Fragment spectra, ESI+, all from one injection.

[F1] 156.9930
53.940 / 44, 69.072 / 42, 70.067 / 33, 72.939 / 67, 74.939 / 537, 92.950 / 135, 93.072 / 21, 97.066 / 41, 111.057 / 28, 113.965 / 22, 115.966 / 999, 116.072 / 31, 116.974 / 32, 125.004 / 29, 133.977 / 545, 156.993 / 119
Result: Reads as inorganic or metal-containing ion. Estimated probability 0.80. Elutes at 8.7 min.

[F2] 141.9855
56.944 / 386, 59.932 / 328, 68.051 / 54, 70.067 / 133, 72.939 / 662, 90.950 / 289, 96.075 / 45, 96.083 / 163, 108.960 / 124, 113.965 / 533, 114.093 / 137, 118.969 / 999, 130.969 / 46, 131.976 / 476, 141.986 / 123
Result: Reads as inorganic or metal-containing ion. Estimated probability 0.80. Elutes at 8.7 min.

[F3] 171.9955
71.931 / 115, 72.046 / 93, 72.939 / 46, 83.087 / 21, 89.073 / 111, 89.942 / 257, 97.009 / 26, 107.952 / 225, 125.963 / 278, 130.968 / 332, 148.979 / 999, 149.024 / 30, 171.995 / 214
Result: Reads as inorganic or metal-containing ion. Estimated probability 0.80. Elutes at 8.9 min.

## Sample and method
Sample origin: Homo sapiens
Study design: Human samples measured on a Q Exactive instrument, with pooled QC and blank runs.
Run details: method: Q Exactive
Project: data grenoble-08-06-2020-blabla
Tags: chu
Repository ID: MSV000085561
